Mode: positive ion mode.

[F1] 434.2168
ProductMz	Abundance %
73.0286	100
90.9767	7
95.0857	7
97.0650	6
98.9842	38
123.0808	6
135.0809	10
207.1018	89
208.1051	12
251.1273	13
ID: Best ion formula, uncertain: C23H32NO7+. (p = 0.63). Elutes at 314 s.
Peak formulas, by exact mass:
  m/z 251.1273 C14H19O4+
  m/z 207.1018 C12H15O3+
  m/z 135.0809 C9H11O+
  m/z 97.0650 C6H9O+
  m/z 95.0857 C7H11+
  m/z 73.0286 C3H5O2+

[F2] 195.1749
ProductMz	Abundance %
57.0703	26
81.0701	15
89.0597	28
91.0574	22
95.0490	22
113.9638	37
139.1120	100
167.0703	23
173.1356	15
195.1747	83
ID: Likely formula C13H22O ([M+H]+, ion C13H23O+). (p = 0.89). Elutes at 314 s.
Peak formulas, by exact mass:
  m/z 195.1747 C13H23O+ precursor
  m/z 139.1120 C9H15O+ (loss of C4H8)
  m/z 95.0490 C6H7O+
  m/z 81.0701 C6H9+
  m/z 57.0703 C4H9+

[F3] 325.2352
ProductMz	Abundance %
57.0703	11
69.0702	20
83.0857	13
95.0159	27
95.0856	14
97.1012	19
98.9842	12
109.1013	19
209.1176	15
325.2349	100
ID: By mass alone: 109.1013 C8H13+, 97.1012 C7H13+, 95.0856 C7H11+, 83.0857 C6H11+, 69.0702 C5H9+, 57.0703 C4H9+. No confident formula. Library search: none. Elutes at 315 s.

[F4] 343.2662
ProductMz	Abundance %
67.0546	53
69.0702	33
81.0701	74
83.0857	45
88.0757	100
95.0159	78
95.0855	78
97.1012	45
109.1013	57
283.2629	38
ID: By mass alone: 109.1013 C8H13+, 97.1012 C7H13+, 95.0855 C7H11+, 88.0757 C4H10NO+, 83.0857 C6H11+, 81.0701 C6H9+, 69.0702 C5H9+, 67.0546 C5H7+. No confident formula. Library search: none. Elutes at 315 s.

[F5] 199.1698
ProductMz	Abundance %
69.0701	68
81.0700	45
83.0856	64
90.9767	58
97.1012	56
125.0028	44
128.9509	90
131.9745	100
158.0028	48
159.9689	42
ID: Likely formula C12H22O2 ([M+H]+, ion C12H23O2+). Some main peaks are unassigned, so the spectrum may be mixed. Elutes at 315 s.

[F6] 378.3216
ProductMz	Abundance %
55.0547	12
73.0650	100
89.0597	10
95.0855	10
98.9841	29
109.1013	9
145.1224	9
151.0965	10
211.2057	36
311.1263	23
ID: Likely formula C20H40O5 ([M+NH4]+, ion C20H44NO5+). (p = 0.86). Elutes at 317 s.
Peak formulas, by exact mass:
  m/z 151.0965 C6H15O4+
  m/z 145.1224 C8H17O2+
  m/z 109.1013 C8H13+
  m/z 95.0855 C7H11+
  m/z 73.0650 C4H9O+
  m/z 55.0547 C4H7+

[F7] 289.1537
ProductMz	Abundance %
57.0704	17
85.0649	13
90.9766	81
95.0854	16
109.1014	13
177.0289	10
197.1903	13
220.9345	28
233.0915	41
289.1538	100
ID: Losses from the precursor: C4H8 to 233.0915. By mass alone: 109.1014 C8H13+, 95.0854 C7H11+, 85.0649 C5H9O+, 57.0704 C4H9+. No confident formula. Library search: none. Elutes at 319 s.

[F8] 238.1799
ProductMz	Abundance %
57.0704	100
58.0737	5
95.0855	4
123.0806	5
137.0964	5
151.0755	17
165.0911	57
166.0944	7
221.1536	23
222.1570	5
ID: Tentatively 2,6-Di-tert-butyl-1,4-benzoquinone, CC(C)(C)C1=CC(=O)C=C(C(C)(C)C)C1=O (C14H20O2, [M+NH4]+). (p = 0.61). Elutes at 319 s.
Peak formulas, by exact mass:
  m/z 221.1536 C14H21O2+ (loss of NH3)
  m/z 165.0911 C10H13O2+ (loss of C4H11N)
  m/z 151.0755 C9H11O2+ (loss of C5H13N)
  m/z 137.0964 C9H13O+
  m/z 95.0855 C7H11+
  m/z 57.0704 C4H9+
Possible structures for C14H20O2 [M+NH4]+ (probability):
  2,6-Di-tert-butyl-1,4-benzoquinone, CC(C)(C)C1=CC(=O)C=C(C(C)(C)C)C1=O 61%
  CC(C)(C)C1=CC(=O)C(C(C)(C)C)=CC1=O 12%
  none of these 27%

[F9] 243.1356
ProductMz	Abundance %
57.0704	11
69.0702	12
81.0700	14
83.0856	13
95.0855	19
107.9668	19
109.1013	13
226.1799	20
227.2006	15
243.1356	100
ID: Best ion formula, uncertain: C14H20NaO2+. Another ion of the same compound would help confirm this. (p = 0.79). Elutes at 319 s.
Peak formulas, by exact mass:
  m/z 243.1356 C14H20NaO2+ precursor
  m/z 109.1013 C8H13+
  m/z 95.0855 C7H11+
  m/z 83.0856 C6H11+
  m/z 81.0700 C6H9+
  m/z 69.0702 C5H9+
  m/z 57.0704 C4H9+

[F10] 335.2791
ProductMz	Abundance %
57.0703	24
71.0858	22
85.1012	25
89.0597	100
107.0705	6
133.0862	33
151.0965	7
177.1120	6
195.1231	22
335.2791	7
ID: [M+H]+ of C18H38O5; a weak lead is 2-[2-[2-(2-decoxyethoxy)ethoxy]ethoxy]ethanol, CCCCCCCCCCOCCOCCOCCOCCO or something close to it. (p = 0.68). Elutes at 325 s.
Peak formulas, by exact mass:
  m/z 335.2791 C18H39O5+ precursor
  m/z 195.1231 C8H19O5+
  m/z 151.0965 C6H15O4+
  m/z 107.0705 C4H11O3+
  m/z 85.1012 C6H13+
  m/z 71.0858 C5H11+
  m/z 57.0703 C4H9+
Possible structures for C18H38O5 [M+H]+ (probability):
  2-[2-[2-(2-decoxyethoxy)ethoxy]ethoxy]ethanol, CCCCCCCCCCOCCOCCOCCOCCO 68%
  none of these 32%

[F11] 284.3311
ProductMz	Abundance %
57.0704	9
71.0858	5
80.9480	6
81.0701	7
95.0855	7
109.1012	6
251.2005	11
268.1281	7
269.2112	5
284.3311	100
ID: Best ion formula, uncertain: C19H42N+. The call may need more than this one scan. Elutes at 326 s.

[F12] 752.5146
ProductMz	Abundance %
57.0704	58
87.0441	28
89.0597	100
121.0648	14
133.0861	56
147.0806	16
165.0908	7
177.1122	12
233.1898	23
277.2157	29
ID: Likely CC(C)(C)CC(C)(C)c1ccc(OCCOCCOCCOCCOCCOCCOCCOCCOCCOCCOCCOCCO)cc1 (C38H70O13, [M+NH4]+). Likely class: Benzene and substituted derivatives. (p = 0.75). Elutes at 327 s.
Peak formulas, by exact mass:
  m/z 277.2157 C18H29O2+ (*CCOCCOc1ccc(C(C)(C)CC(C)(C)C)cc1)
  m/z 233.1898 C16H25O+ (*CCOc1ccc(C(C)(C)CC(C)(C)C)cc1)
  m/z 177.1122 C8H17O4+ (*CCOCCOCCOCCO)
  m/z 165.0908 C10H13O2+
  m/z 147.0806 C10H11O+
  m/z 133.0861 C6H13O3+ (*CCOCCOCCO)
  m/z 121.0648 C8H9O+
  m/z 89.0597 C4H9O2+ (*CCOCCO)
  m/z 87.0441 C4H7O2+
  m/z 57.0704 C4H9+ (*C(C)(C)C)
Possible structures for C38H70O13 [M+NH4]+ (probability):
  CC(C)(C)CC(C)(C)c1ccc(OCCOCCOCCOCCOCCOCCOCCOCCOCCOCCOCCOCCO)cc1 75%
  CCCCCCCCc1ccc(OCCOCCOCCOCCOCCOCCOCCOCCOCCOCCOCCOCCO)cc1 4%
  none of these 21%

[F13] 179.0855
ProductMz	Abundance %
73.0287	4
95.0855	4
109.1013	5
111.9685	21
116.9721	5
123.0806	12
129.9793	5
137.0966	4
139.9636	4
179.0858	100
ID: Ion formula C14H11+; adduct and structure open. May be an in-source fragment. Elutes at 327 s.

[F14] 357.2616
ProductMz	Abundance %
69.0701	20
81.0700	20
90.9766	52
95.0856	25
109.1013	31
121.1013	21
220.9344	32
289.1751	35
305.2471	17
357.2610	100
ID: Ion formula C18H38NaO5+; adduct and structure open. Another ion of the same compound would help confirm this. (p = 0.96). Elutes at 327 s.
Peak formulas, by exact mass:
  m/z 357.2610 C18H38NaO5+ precursor
  m/z 121.1013 C9H13+
  m/z 109.1013 C8H13+
  m/z 95.0856 C7H11+
  m/z 81.0700 C6H9+
  m/z 69.0701 C5H9+

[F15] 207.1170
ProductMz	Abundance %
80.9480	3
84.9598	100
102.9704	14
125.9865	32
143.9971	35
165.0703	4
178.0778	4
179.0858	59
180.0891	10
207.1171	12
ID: Ion formula C16H15+; adduct and structure open. May be an in-source fragment. Some main peaks are unassigned, so the spectrum may be mixed. Elutes at 328 s.

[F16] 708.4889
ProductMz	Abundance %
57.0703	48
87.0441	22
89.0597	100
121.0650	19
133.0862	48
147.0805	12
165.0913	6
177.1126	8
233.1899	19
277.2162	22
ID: Likely Octoxynol-11, CC(C)(C)CC(C)(C)c1ccc(OCCOCCOCCOCCOCCOCCOCCOCCOCCOCCOCCO)cc1 (C36H66O12, [M+NH4]+). Likely class: Benzene and substituted derivatives. (p = 0.76). Elutes at 328 s.
Peak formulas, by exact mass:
  m/z 277.2162 C18H29O2+ (*CCOCCOc1ccc(C(C)(C)CC(C)(C)C)cc1)
  m/z 233.1899 C16H25O+ (*CCOc1ccc(C(C)(C)CC(C)(C)C)cc1)
  m/z 177.1126 C8H17O4+ (*CCOCCOCCOCCO)
  m/z 165.0913 C10H13O2+
  m/z 147.0805 C10H11O+
  m/z 133.0862 C6H13O3+ (*CCOCCOCCO)
  m/z 121.0650 C8H9O+
  m/z 89.0597 C4H9O2+ (*CCOCCO)
  m/z 87.0441 C4H7O2+
  m/z 57.0703 C4H9+ (*C(C)(C)C)
Possible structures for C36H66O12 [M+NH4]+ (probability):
  Octoxynol-11, CC(C)(C)CC(C)(C)c1ccc(OCCOCCOCCOCCOCCOCCOCCOCCOCCOCCOCCO)cc1 76%
  CCCCCCCCc1ccc(OCCOCCOCCOCCOCCOCCOCCOCCOCCOCCOCCO)cc1 3%
  none of these 21%

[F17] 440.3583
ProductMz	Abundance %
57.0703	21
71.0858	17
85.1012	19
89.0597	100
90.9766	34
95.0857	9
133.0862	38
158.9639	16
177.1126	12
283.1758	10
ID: [M+NH4]+ of C22H46O7; a weak lead is CCCCCCCCCCOCCOCCOCCOCCOCCOCCO or something close to it. Likely class: Organooxygen compounds. (p = 0.61). Elutes at 328 s.
Peak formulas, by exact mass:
  m/z 283.1758 C12H27O7+
  m/z 177.1126 C8H17O4+
  m/z 133.0862 C6H13O3+
  m/z 95.0857 C7H11+
  m/z 89.0597 C4H9O2+
  m/z 85.1012 C6H13+
  m/z 71.0858 C5H11+
  m/z 57.0703 C4H9+
Possible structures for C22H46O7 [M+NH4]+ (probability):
  CCCCCCCCCCOCCOCCOCCOCCOCCOCCO 61%
  CC(C)CCCCCCCOCCOCCOCCOCCOCCOCCO 3%
  none of these 36%

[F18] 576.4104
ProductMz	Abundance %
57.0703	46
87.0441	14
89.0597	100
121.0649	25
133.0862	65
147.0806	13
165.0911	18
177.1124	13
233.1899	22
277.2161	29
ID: Tentatively Anapoe-X-114, CC(C)(C)CC(C)(C)c1ccc(OCCOCCOCCOCCOCCOCCOCCOCCO)cc1 (C30H54O9, [M+NH4]+). (p = 0.53). Elutes at 330 s.
Peak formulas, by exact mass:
  m/z 277.2161 C18H29O2+
  m/z 233.1899 C16H25O+
  m/z 177.1124 C8H17O4+
  m/z 165.0911 C10H13O2+
  m/z 147.0806 C10H11O+
  m/z 133.0862 C6H13O3+
  m/z 121.0649 C8H9O+
  m/z 89.0597 C4H9O2+
  m/z 87.0441 C4H7O2+
  m/z 57.0703 C4H9+
Possible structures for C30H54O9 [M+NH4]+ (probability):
  Anapoe-X-114, CC(C)(C)CC(C)(C)c1ccc(OCCOCCOCCOCCOCCOCCOCCOCCO)cc1 53%
  CCCCCCCCc1ccc(OCCOCCOCCOCCOCCOCCOCCOCCO)cc1 11%
  none of these 36%

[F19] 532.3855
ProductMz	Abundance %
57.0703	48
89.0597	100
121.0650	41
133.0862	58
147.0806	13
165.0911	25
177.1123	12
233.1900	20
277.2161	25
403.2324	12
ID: Likely CC(C)(C)CC(C)(C)c1ccc(OCCOCCOCCOCCOCCOCCOCCO)cc1 (C28H50O8, [M+NH4]+). Likely class: Benzene and substituted derivatives. (p = 0.77). Elutes at 331 s.
Peak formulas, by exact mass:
  m/z 403.2324 C20H35O8+ (*c1ccc(OCCOCCOCCOCCOCCOCCOCCO)cc1)
  m/z 277.2161 C18H29O2+ (*CCOCCOc1ccc(C(C)(C)CC(C)(C)C)cc1)
  m/z 233.1900 C16H25O+ (*CCOc1ccc(C(C)(C)CC(C)(C)C)cc1)
  m/z 165.0911 C10H13O2+
  m/z 147.0806 C10H11O+
  m/z 121.0650 C8H9O+
  m/z 57.0703 C4H9+ (*C(C)(C)C)
Possible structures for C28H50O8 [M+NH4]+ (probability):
  CC(C)(C)CC(C)(C)c1ccc(OCCOCCOCCOCCOCCOCCOCCO)cc1 77%
  none of these 23%

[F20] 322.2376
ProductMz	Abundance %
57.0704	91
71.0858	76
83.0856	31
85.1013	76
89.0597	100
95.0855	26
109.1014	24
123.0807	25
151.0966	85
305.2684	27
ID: Likely formula C19H28O3 ([M+NH4]+, ion C19H32NO3+). (p = 0.87). Elutes at 331 s.
Peak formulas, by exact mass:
  m/z 109.1014 C8H13+
  m/z 95.0855 C7H11+
  m/z 85.1013 C6H13+
  m/z 83.0856 C6H11+
  m/z 71.0858 C5H11+
  m/z 57.0704 C4H9+

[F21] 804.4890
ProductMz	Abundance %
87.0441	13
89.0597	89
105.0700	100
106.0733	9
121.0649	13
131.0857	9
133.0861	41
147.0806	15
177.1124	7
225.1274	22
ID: Likely formula C44H66O12 ([M+NH4]+, ion C44H70NO12+). (p = 0.72). Elutes at 335 s.
Peak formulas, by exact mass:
  m/z 225.1274 C16H17O+
  m/z 147.0806 C10H11O+
  m/z 131.0857 C10H11+
  m/z 121.0649 C8H9O+
  m/z 105.0700 C8H9+
  m/z 87.0441 C4H7O2+

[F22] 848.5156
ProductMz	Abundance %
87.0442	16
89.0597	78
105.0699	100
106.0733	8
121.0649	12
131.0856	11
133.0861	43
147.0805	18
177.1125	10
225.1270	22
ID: Likely formula C46H70O13 ([M+NH4]+, ion C46H74NO13+). (p = 0.71). Elutes at 335 s.
Peak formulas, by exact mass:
  m/z 225.1270 C16H17O+
  m/z 147.0805 C10H11O+
  m/z 131.0856 C10H11+
  m/z 121.0649 C8H9O+
  m/z 105.0699 C8H9+
  m/z 87.0442 C4H7O2+
Possible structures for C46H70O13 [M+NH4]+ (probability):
  CC(OCCOCCOCCOCCOCCOCCOCCOCCOCCOCCOCCOCCOc1ccc(C(C)c2ccccc2)cc1)c1ccccc1 (in silico) 11%
  none of these 89%

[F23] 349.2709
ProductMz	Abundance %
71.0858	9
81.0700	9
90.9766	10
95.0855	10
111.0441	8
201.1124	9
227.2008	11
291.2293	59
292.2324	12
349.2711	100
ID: By mass alone: 111.0441 C6H7O2+, 95.0855 C7H11+, 81.0700 C6H9+, 71.0858 C5H11+. Formula candidates: C20H38NaO3+ (score 0.12, explains 81%). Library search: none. Elutes at 335 s.

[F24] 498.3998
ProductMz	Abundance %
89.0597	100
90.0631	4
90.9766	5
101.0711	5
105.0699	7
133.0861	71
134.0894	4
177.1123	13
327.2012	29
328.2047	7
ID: [M+NH4]+ of C25H52O8; a weak lead is CCCCCCCCCCCOCCOCCOCCOCCOCCOCCOCCO or something close to it. (p = 0.53). Elutes at 337 s.
Peak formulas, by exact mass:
  m/z 327.2012 C14H31O8+
  m/z 177.1123 C8H17O4+
  m/z 133.0861 C6H13O3+
  m/z 105.0699 C8H9+
  m/z 89.0597 C4H9O2+
Possible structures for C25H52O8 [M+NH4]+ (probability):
  CCCCCCCCCCCOCCOCCOCCOCCOCCOCCOCCO 53%
  none of these 47%

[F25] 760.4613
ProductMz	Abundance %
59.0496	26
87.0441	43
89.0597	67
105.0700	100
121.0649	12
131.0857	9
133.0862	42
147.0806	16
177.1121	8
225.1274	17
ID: By mass alone: 133.0862 C6H13O3+, 131.0857 C10H11+, 121.0649 C8H9O+, 105.0700 C8H9+, 89.0597 C4H9O2+, 87.0441 C4H7O2+, 59.0496 C3H7O+. No confident formula. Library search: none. Elutes at 337 s.

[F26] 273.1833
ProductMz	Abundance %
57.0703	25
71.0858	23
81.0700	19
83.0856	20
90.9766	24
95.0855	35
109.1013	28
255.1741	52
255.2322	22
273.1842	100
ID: Losses from the precursor: H2O to 255.1741. By mass alone: 109.1013 C8H13+, 95.0855 C7H11+, 83.0856 C6H11+, 81.0700 C6H9+, 71.0858 C5H11+, 57.0703 C4H9+. No confident formula. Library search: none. Elutes at 340 s.

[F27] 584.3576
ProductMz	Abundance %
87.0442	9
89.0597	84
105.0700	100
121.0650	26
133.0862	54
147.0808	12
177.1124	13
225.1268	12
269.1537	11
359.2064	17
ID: Formula candidates: C34H50NO7+ (score 0.83, explains 91%). Assuming C34H50NO7+: peaks explained: 359.2064 C18H31O7+, 269.1537 C18H21O2+, 225.1268 C16H17O+, 147.0808 C10H11O+, 121.0650 C8H9O+, 105.0700 C8H9+, 87.0442 C4H7O2+. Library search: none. Elutes at 342 s.

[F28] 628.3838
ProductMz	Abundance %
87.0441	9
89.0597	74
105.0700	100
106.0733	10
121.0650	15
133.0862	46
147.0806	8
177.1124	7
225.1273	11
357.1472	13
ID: Formula candidates: C36H54NO8+ (score 0.63, explains 73%). Assuming C36H54NO8+: fragment formulas: 225.1273 C16H17O+, 147.0806 C10H11O+, 121.0650 C8H9O+, 105.0700 C8H9+, 87.0441 C4H7O2+. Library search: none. Elutes at 343 s.

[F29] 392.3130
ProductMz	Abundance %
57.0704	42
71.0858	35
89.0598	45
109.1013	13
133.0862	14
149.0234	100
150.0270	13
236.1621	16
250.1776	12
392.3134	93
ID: By mass alone: 133.0862 C6H13O3+, 109.1013 C8H13+, 89.0598 C4H9O2+, 71.0858 C5H11+, 57.0704 C4H9+. No confident formula. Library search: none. Elutes at 343 s.

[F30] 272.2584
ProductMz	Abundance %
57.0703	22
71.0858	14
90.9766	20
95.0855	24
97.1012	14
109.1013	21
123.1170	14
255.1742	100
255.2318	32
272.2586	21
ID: Ion formula C16H34NO2+; adduct and structure open. (p = 1.00). Elutes at 344 s.
Peak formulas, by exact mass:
  m/z 272.2586 C16H34NO2+ precursor
  m/z 255.2318 C16H31O2+ (loss of NH3)
  m/z 123.1170 C9H15+
  m/z 109.1013 C8H13+
  m/z 97.1012 C7H13+
  m/z 95.0855 C7H11+
  m/z 71.0858 C5H11+
  m/z 57.0703 C4H9+

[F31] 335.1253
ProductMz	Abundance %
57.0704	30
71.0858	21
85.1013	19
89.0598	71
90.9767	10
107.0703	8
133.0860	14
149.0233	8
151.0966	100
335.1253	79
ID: Best ion formula, uncertain: C19H20NaO4+. Another ion of the same compound would help confirm this. (p = 0.90). Elutes at 345 s.
Peak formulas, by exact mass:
  m/z 335.1253 C19H20NaO4+ precursor
  m/z 149.0233 C8H5O3+
  m/z 107.0703 C4H11O3+
  m/z 85.1013 C6H13+
  m/z 71.0858 C5H11+
  m/z 57.0704 C4H9+

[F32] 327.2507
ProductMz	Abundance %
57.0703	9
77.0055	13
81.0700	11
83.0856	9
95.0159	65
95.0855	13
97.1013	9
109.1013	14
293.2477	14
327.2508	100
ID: Ion formula C17H36NaO4+; adduct and structure open. Another ion of the same compound would help confirm this. Elutes at 346 s.

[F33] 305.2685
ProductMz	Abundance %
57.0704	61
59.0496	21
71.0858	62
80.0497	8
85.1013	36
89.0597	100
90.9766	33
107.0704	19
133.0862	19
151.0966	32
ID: [M+H]+ of C17H36O4; a weak lead is 2-[2-(2-undecoxyethoxy)ethoxy]ethanol, CCCCCCCCCCCOCCOCCOCCO or something close to it. (p = 0.68). Elutes at 346 s.
Peak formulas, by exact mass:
  m/z 151.0966 C6H15O4+
  m/z 107.0704 C4H11O3+
  m/z 85.1013 C6H13+
  m/z 71.0858 C5H11+
  m/z 59.0496 C3H7O+
  m/z 57.0704 C4H9+
Possible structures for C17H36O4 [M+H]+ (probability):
  2-[2-(2-undecoxyethoxy)ethoxy]ethanol, CCCCCCCCCCCOCCOCCOCCO 68%
  2-[2-[2-(2-methyldecoxy)ethoxy]ethoxy]ethanol, CCCCCCCCC(C)COCCOCCOCCO 4%
  none of these 28%

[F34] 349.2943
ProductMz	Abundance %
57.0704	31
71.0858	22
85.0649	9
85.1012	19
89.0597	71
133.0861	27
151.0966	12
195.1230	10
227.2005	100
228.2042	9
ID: Best ion formula, uncertain: C19H41O5+. Another ion of the same compound would help confirm this. (p = 0.80). Elutes at 347 s.
Peak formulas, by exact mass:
  m/z 195.1230 C8H19O5+
  m/z 151.0966 C6H15O4+
  m/z 85.1012 C6H13+
  m/z 85.0649 C5H9O+
  m/z 71.0858 C5H11+
  m/z 57.0704 C4H9+

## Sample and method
This injection: blank injection
